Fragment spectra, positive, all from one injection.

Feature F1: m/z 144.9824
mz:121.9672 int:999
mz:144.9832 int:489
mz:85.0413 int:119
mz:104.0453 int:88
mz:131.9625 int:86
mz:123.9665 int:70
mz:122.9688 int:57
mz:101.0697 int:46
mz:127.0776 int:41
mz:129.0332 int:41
Reads as inorganic or metal-containing ion. Estimated probability 0.80. RT = 8.0 min

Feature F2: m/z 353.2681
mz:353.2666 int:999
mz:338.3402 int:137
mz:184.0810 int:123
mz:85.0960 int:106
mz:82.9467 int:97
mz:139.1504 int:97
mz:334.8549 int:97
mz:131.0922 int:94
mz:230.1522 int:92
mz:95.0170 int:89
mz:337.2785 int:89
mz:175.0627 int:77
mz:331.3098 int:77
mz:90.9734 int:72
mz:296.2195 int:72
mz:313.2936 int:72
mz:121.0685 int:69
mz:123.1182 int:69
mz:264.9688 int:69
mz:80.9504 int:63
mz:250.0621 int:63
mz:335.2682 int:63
Best ion formula, uncertain: C21H37O4+. This scan alone may not settle the call. RT = 7.0 min

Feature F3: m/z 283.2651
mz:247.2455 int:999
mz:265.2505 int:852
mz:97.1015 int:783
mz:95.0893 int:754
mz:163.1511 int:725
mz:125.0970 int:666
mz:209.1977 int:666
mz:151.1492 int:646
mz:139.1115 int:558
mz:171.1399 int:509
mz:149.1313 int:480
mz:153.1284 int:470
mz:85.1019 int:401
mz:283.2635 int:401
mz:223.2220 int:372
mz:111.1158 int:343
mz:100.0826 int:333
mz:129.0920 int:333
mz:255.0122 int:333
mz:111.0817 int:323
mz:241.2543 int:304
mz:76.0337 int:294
Best ion formula, uncertain: C18H35O2+. Much of the strong signal is not assigned to this ion. RT = 7.6 min

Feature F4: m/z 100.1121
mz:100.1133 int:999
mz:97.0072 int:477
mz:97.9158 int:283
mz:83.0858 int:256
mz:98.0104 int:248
The ion is C6H14N+. RT = 7.7 min

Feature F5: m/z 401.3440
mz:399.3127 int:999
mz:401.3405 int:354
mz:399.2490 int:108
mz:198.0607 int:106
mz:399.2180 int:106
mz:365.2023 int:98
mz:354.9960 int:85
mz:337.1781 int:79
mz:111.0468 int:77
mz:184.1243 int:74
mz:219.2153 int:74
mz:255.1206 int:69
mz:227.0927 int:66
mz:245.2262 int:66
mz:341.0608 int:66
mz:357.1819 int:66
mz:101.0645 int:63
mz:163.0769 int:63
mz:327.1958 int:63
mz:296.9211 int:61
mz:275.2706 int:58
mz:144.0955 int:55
Best ion formula, uncertain: C27H45O2+. This scan alone may not settle the call. Much of the strong signal is not assigned to this ion. RT = 8.0 min

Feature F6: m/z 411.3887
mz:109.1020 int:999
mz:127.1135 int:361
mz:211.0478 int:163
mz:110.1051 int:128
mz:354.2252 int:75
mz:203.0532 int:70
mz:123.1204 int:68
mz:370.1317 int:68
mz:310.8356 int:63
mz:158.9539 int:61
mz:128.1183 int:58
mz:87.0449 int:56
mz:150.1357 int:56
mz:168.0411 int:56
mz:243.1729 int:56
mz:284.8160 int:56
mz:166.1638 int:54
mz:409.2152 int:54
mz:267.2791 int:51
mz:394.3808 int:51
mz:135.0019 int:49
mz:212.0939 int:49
Low-mass fragments fit 109.1020 C8H13+, 87.0449 C4H7O2+. Formula: undetermined. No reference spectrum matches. RT = 8.2 min

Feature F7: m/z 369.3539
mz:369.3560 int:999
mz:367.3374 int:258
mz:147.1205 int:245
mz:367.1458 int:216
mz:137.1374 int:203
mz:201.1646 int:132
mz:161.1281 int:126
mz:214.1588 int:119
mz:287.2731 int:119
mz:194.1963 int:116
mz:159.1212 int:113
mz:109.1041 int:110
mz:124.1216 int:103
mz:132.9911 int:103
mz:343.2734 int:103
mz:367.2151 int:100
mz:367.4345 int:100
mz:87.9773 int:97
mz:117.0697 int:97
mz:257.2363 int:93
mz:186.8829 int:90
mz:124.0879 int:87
Low-mass fragments fit 117.0697 C9H9+. Formula: undetermined. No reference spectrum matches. RT = 7.8 min

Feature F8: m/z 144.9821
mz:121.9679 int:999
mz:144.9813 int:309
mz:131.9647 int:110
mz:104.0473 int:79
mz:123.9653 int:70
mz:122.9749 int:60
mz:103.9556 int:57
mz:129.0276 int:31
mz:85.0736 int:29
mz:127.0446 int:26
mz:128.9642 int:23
Reads as inorganic or metal-containing ion. Estimated probability 0.80. RT = 8.4 min

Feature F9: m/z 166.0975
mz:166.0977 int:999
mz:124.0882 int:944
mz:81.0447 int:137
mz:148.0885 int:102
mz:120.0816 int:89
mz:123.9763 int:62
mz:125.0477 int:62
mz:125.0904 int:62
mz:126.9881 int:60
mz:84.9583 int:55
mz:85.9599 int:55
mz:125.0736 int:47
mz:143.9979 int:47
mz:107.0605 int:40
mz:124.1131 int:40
Best ion formula, uncertain: C8H12N3O+. This scan alone may not settle the call. RT = 7.0 min

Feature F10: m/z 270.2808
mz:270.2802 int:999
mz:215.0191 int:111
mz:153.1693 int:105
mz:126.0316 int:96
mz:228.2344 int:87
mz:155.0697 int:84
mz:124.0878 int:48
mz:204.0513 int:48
Best ion formula, uncertain: C17H36NO+. This scan alone may not settle the call. RT = 7.2 min

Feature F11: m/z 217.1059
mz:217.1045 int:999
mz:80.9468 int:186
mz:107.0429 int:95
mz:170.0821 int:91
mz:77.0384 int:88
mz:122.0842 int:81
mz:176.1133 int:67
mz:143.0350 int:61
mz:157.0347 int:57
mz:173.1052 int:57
Reads as inorganic or metal-containing ion. This scan alone may not settle the call. Estimated probability 0.59. RT = 7.6 min

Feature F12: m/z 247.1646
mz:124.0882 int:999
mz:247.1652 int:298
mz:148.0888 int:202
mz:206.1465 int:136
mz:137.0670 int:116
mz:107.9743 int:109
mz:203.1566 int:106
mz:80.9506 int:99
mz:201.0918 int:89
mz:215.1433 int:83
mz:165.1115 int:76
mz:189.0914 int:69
The ion is C12H19N6+. This scan alone may not settle the call. Estimated probability 0.91. RT = 7.8 min.
Peak formulas, by exact mass: 124.0882 C6H10N3+; 247.1652 C12H19N6+ (precursor)

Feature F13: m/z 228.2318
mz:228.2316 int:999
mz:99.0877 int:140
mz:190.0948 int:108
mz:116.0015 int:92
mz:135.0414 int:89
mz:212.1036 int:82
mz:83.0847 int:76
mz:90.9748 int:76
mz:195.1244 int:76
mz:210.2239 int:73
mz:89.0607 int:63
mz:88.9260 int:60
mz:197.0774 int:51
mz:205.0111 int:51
Best ion formula, uncertain: C14H30NO+. This scan alone may not settle the call. RT = 7.1 min

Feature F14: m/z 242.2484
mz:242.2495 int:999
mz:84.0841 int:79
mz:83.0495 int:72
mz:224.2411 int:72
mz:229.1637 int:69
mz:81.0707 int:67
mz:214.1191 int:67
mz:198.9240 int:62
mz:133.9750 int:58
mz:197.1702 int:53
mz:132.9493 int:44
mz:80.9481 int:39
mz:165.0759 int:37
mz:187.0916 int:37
Best ion formula, uncertain: C15H32NO+. This scan alone may not settle the call. RT = 7.4 min

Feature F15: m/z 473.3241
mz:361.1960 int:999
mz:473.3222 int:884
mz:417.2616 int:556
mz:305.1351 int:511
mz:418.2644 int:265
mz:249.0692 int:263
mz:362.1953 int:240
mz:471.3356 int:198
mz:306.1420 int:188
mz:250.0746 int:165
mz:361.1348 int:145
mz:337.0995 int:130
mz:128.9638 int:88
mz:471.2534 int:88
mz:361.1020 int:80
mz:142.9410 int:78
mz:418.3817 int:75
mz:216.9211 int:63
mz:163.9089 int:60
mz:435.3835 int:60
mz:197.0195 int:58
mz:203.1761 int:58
Best ion formula, uncertain: C29H45O5+. This scan alone may not settle the call. Much of the strong signal is not assigned to this ion. RT = 8.2 min

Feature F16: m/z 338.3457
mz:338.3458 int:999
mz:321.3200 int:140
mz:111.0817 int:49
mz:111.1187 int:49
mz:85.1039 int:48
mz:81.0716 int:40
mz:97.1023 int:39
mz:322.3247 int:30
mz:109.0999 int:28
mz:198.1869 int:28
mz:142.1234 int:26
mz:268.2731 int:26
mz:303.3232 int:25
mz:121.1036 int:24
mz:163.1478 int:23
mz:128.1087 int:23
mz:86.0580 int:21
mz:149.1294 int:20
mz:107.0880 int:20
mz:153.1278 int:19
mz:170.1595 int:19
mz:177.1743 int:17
Losses from the precursor: NH3 to 321.3200. Low-mass fragments fit 111.0817 C7H11O+, 97.1023 C7H13+. Formula: undetermined. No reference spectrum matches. RT = 8.3 min

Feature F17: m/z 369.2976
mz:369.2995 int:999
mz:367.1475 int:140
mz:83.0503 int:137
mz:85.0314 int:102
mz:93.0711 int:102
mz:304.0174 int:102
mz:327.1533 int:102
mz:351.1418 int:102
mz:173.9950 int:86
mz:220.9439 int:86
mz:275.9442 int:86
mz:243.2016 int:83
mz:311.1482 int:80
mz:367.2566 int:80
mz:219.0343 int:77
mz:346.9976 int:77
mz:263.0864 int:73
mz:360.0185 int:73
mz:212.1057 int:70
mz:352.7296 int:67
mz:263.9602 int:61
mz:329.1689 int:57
Best ion formula, uncertain: C22H41O4+. This scan alone may not settle the call. RT = 7.1 min

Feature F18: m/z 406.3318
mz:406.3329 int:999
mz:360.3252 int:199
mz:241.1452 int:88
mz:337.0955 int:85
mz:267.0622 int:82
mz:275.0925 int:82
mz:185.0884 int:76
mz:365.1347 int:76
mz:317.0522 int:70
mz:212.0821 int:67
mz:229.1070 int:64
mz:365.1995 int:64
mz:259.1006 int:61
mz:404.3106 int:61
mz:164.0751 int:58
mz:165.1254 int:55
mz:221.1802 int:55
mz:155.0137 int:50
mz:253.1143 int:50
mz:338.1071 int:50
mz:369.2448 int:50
The ion is C23H45NNaO3+. Another ion of the same compound would help confirm this. RT = 7.6 min

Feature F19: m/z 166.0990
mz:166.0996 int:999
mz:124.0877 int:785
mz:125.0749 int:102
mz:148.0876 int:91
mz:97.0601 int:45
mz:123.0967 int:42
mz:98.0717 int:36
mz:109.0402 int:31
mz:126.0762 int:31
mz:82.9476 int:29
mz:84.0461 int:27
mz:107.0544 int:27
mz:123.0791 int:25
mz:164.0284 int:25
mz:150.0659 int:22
Losses from the precursor: H2O to 148.0876, C2H2O to 124.0877. Formula candidates: C6H17NO2P+ (score 0.11, explains 45%). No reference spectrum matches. RT = 7.6 min

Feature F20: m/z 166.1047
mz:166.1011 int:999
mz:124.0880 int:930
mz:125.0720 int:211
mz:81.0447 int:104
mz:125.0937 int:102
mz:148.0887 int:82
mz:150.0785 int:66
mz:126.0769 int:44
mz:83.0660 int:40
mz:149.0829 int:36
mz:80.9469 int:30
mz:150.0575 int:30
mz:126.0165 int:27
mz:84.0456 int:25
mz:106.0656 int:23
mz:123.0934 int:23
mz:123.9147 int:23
Formula: undetermined. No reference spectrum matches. RT = 8.4 min

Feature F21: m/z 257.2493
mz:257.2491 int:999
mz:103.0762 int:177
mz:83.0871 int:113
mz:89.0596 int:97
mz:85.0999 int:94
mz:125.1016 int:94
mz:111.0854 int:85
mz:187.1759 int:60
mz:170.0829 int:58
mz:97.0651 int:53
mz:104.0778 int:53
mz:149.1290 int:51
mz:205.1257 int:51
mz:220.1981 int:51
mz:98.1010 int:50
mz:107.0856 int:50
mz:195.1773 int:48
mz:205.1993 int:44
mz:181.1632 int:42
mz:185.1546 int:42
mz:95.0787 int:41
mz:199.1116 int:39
Best ion formula, uncertain: C16H33O2+. RT = 7.5 min

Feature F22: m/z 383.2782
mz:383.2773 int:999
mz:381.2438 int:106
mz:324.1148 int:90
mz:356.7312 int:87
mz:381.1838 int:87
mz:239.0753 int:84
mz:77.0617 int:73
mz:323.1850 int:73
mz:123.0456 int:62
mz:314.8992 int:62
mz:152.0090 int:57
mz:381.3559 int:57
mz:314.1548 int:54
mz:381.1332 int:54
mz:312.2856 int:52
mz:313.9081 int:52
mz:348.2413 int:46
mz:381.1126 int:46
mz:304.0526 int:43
Best ion formula, uncertain: C22H39O5+. This scan alone may not settle the call. RT = 7.2 min

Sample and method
Source: Homo sapiens
MS platform: impact
Run details: time: day 6; clinical group: healthy; extract: ethanol-water (9:1); method: C18 reverse phase, ESI positive, Maxis Impact HD; material: feces
Project: Malawi Legume Study
Repository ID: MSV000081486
